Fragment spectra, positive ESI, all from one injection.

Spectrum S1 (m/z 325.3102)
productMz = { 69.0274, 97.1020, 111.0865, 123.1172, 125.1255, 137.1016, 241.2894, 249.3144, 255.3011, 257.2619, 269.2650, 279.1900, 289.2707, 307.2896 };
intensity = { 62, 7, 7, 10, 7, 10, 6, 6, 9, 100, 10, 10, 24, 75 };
Fragments with one fitting formula: 123.1172 C9H15+, 97.1020 C7H13+. No formula scored well. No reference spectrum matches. Observed at 2106 s.

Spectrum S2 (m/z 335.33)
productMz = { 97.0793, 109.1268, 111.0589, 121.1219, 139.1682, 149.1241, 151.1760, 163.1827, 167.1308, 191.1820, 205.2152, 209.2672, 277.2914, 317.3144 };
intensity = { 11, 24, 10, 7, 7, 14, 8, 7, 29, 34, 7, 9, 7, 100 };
No formula scored well. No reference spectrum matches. Observed at 2111 s.

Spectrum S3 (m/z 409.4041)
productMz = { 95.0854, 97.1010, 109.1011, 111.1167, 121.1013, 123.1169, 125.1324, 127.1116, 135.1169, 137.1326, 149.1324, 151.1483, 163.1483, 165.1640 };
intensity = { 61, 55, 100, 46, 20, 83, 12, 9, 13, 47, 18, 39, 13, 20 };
Fragments with one fitting formula: 165.1640 C12H21+, 163.1483 C12H19+, 151.1483 C11H19+, 149.1324 C11H17+, 137.1326 C10H17+, 135.1169 C10H15+, 125.1324 C9H17+, 123.1169 C9H15+, 121.1013 C9H13+, 111.1167 C8H15+, 109.1011 C8H13+, 97.1010 C7H13+, 95.0854 C7H11+. No formula scored well. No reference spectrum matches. Observed at 2122 s.

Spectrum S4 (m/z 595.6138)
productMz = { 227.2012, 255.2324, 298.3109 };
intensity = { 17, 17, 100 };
Possibly a dimer of the ion at 298.3109. No formula scored well. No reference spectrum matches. Observed at 2132 s.

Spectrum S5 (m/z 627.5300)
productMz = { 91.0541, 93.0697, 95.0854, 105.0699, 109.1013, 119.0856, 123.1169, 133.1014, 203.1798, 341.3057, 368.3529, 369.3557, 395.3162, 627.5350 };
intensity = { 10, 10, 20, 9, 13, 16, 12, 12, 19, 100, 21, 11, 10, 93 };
Fragments with one fitting formula: 133.1014 C10H13+, 123.1169 C9H15+, 119.0856 C9H11+, 109.1013 C8H13+, 105.0699 C8H9+, 95.0854 C7H11+, 93.0697 C7H9+, 91.0541 C7H7+. No formula scored well. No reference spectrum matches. Observed at 2133 s.

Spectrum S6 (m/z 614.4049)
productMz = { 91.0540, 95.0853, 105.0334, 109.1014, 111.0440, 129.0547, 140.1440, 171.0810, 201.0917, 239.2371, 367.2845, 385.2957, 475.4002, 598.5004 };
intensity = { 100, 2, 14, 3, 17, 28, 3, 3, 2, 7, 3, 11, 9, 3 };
Fragments with one fitting formula: 91.0540 C7H7+. Commonly read as 91.0540 (benzyl or tropylium), though other structures fit. No formula scored well. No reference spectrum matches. Observed at 2137 s.

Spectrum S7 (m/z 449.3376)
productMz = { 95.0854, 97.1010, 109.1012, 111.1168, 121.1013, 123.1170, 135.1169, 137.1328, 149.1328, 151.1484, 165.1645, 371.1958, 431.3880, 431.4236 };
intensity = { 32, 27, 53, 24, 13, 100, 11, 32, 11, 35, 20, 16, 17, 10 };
Fragments with one fitting formula: 165.1645 C12H21+, 151.1484 C11H19+, 149.1328 C11H17+, 137.1328 C10H17+, 135.1169 C10H15+, 123.1170 C9H15+, 121.1013 C9H13+, 111.1168 C8H15+, 109.1012 C8H13+, 97.1010 C7H13+, 95.0854 C7H11+. No formula scored well. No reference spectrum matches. Observed at 2158 s.

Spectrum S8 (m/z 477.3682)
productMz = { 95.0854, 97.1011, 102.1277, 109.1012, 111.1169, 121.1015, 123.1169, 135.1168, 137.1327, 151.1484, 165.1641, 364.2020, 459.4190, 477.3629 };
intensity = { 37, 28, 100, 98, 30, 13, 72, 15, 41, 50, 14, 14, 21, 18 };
Fragments with one fitting formula: 165.1641 C12H21+, 151.1484 C11H19+, 137.1327 C10H17+, 135.1168 C10H15+, 123.1169 C9H15+, 121.1015 C9H13+, 111.1169 C8H15+, 109.1012 C8H13+, 102.1277 C6H16N+, 97.1011 C7H13+, 95.0854 C7H11+. No formula scored well. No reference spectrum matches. Observed at 2161 s.

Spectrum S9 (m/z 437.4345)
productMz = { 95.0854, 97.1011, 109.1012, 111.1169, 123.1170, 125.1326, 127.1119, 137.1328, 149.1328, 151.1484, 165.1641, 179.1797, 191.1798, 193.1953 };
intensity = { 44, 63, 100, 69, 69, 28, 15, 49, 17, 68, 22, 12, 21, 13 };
Fragments with one fitting formula: 165.1641 C12H21+, 151.1484 C11H19+, 149.1328 C11H17+, 137.1328 C10H17+, 125.1326 C9H17+, 123.1170 C9H15+, 111.1169 C8H15+, 109.1012 C8H13+, 97.1011 C7H13+, 95.0854 C7H11+. No formula scored well. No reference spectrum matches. Observed at 2162 s.

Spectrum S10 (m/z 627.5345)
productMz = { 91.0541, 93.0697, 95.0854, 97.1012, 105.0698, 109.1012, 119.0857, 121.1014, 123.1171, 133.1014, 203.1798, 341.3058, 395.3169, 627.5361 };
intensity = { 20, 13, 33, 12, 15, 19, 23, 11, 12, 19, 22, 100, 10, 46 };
Fragments with one fitting formula: 133.1014 C10H13+, 123.1171 C9H15+, 121.1014 C9H13+, 119.0857 C9H11+, 109.1012 C8H13+, 105.0698 C8H9+, 97.1012 C7H13+, 95.0854 C7H11+, 93.0697 C7H9+, 91.0541 C7H7+. Commonly read as 91.0541 (benzyl or tropylium), though other structures fit. No formula scored well. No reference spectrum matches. Observed at 2198 s.

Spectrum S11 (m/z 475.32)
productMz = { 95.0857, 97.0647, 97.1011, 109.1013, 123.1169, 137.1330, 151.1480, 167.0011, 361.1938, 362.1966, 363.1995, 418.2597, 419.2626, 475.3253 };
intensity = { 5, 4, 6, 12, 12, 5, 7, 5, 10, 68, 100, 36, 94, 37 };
Fragments with one fitting formula: 151.1480 C11H19+, 123.1169 C9H15+, 109.1013 C8H13+, 97.1011 C7H13+, 95.0857 C7H11+. No formula scored well. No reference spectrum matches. Observed at 2199 s.

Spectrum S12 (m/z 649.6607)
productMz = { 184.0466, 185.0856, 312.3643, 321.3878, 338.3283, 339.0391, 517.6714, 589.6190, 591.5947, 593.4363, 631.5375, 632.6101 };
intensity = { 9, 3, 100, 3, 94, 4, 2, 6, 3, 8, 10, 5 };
No formula scored well. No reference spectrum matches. Observed at 2206 s.

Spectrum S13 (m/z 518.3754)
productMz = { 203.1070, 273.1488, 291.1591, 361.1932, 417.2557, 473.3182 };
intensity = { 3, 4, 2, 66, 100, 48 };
No formula scored well. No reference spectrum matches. Observed at 2218 s.

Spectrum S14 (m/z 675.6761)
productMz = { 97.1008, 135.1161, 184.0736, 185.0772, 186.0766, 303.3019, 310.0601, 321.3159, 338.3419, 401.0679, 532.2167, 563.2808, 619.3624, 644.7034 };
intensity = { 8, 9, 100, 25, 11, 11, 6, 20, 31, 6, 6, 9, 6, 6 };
Fragments with one fitting formula: 135.1161 C10H15+, 97.1008 C7H13+. No formula scored well. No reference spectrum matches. Observed at 2237 s.

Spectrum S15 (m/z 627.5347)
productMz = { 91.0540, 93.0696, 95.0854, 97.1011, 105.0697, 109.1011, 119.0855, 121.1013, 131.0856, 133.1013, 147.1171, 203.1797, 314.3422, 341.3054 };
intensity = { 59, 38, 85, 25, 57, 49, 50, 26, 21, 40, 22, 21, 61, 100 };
Fragments with one fitting formula: 147.1171 C11H15+, 133.1013 C10H13+, 131.0856 C10H11+, 121.1013 C9H13+, 119.0855 C9H11+, 109.1011 C8H13+, 105.0697 C8H9+, 97.1011 C7H13+, 95.0854 C7H11+, 93.0696 C7H9+, 91.0540 C7H7+. Commonly read as 91.0540 (benzyl or tropylium), though other structures fit. No formula scored well. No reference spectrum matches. Observed at 2268 s.

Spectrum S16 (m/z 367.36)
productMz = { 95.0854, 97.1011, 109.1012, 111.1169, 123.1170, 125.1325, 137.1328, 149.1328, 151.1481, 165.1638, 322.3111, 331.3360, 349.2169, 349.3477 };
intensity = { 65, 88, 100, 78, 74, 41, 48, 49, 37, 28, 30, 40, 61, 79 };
Fragments with one fitting formula: 165.1638 C12H21+, 151.1481 C11H19+, 149.1328 C11H17+, 137.1328 C10H17+, 125.1325 C9H17+, 123.1170 C9H15+, 111.1169 C8H15+, 109.1012 C8H13+, 97.1011 C7H13+, 95.0854 C7H11+. No formula scored well. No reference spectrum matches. Observed at 2274 s.

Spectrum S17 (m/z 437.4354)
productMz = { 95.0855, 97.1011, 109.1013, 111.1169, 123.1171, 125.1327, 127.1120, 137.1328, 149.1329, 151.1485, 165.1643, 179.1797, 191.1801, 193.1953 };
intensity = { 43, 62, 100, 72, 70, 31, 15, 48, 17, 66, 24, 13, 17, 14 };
Fragments with one fitting formula: 165.1643 C12H21+, 151.1485 C11H19+, 149.1329 C11H17+, 137.1328 C10H17+, 125.1327 C9H17+, 123.1171 C9H15+, 111.1169 C8H15+, 109.1013 C8H13+, 97.1011 C7H13+, 95.0855 C7H11+. No formula scored well. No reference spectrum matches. Observed at 2286 s.

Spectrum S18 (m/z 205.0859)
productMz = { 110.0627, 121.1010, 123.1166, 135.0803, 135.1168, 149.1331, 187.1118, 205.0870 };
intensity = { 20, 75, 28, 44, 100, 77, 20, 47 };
No formula scored well. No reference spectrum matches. Observed at 2294 s.

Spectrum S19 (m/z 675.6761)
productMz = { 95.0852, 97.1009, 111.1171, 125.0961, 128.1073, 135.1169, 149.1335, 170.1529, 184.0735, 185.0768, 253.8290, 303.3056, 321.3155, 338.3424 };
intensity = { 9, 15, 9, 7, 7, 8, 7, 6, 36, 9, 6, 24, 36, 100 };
Possibly a dimer of the ion at 338.3424. Fragments with one fitting formula: 149.1335 C11H17+, 135.1169 C10H15+, 128.1073 C7H14NO+, 111.1171 C8H15+, 97.1009 C7H13+, 95.0852 C7H11+. No formula scored well. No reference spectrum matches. Observed at 2298 s.

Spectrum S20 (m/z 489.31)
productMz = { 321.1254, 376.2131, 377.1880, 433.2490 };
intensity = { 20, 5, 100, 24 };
No formula scored well. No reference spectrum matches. Observed at 2302 s.

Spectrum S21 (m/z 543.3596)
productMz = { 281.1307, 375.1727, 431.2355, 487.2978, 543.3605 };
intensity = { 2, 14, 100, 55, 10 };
No formula scored well. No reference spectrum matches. Observed at 2310 s.

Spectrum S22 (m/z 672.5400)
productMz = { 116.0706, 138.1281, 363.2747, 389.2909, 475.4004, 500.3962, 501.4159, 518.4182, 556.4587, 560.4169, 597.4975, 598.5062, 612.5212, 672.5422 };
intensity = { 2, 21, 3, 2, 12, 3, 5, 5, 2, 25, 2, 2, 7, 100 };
Fragments with one fitting formula: 138.1281 C9H16N+, 116.0706 C5H10NO2+. No formula scored well. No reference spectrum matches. Observed at 2313 s.

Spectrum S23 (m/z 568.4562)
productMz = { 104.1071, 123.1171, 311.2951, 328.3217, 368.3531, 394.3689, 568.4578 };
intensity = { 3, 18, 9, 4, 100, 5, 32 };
Fragments with one fitting formula: 123.1171 C9H15+. No formula scored well. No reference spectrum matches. Observed at 2334 s.

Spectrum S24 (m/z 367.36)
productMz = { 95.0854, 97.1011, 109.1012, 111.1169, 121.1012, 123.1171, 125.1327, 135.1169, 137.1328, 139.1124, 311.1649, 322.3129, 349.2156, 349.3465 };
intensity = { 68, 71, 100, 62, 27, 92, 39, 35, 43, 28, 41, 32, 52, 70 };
Fragments with one fitting formula: 139.1124 C9H15O+, 137.1328 C10H17+, 135.1169 C10H15+, 125.1327 C9H17+, 123.1171 C9H15+, 121.1012 C9H13+, 111.1169 C8H15+, 109.1012 C8H13+, 97.1011 C7H13+, 95.0854 C7H11+. No formula scored well. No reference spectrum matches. Observed at 2337 s.

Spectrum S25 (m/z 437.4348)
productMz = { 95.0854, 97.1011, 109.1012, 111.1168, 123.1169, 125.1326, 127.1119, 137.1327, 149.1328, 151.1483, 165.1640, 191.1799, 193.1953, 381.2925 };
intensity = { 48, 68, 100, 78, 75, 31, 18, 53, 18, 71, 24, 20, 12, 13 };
Fragments with one fitting formula: 165.1640 C12H21+, 151.1483 C11H19+, 149.1328 C11H17+, 137.1327 C10H17+, 125.1326 C9H17+, 123.1169 C9H15+, 111.1168 C8H15+, 109.1012 C8H13+, 97.1011 C7H13+, 95.0854 C7H11+. No formula scored well. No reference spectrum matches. Observed at 2349 s.

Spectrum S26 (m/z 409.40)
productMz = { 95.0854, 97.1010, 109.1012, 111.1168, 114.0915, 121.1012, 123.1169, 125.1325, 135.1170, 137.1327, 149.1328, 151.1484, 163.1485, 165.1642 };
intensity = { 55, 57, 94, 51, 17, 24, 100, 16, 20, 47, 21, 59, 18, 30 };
Fragments with one fitting formula: 165.1642 C12H21+, 163.1485 C12H19+, 151.1484 C11H19+, 149.1328 C11H17+, 137.1327 C10H17+, 135.1170 C10H15+, 125.1325 C9H17+, 123.1169 C9H15+, 121.1012 C9H13+, 111.1168 C8H15+, 109.1012 C8H13+, 97.1010 C7H13+, 95.0854 C7H11+. No formula scored well. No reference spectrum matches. Observed at 2359 s.

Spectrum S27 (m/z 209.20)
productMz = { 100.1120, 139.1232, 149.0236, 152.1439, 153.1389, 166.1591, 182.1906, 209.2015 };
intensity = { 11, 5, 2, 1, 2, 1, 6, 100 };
Fragments with one fitting formula: 166.1591 C11H20N+, 153.1389 C9H17N2+, 152.1439 C10H18N+, 139.1232 C8H15N2+, 100.1120 C6H14N+. No formula scored well. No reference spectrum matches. Observed at 2373 s.

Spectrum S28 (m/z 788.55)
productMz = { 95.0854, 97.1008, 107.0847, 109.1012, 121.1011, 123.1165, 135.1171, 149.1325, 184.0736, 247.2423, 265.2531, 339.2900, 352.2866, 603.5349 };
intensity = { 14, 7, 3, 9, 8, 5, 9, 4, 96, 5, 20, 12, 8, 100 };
Fragments with one fitting formula: 135.1171 C10H15+, 123.1165 C9H15+, 121.1011 C9H13+, 109.1012 C8H13+, 97.1008 C7H13+, 95.0854 C7H11+. No formula scored well. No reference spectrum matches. Observed at 2381 s.

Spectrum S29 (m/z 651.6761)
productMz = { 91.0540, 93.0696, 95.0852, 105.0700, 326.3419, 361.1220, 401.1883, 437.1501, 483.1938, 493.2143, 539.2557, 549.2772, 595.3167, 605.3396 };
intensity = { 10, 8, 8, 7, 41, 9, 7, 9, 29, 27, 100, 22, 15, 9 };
Fragments with one fitting formula: 105.0700 C8H9+, 95.0852 C7H11+, 93.0696 C7H9+, 91.0540 C7H7+. No formula scored well. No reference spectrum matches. Observed at 2410 s.

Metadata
Source: Homo sapiens
Mass spectrometer: LTQ Orbitrap Velos
Method: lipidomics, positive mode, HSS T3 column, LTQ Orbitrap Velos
Treatment: mock infection
Material: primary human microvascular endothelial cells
Extract: MPLEx chloroform phase (lipids)
Time: 36 h
Study: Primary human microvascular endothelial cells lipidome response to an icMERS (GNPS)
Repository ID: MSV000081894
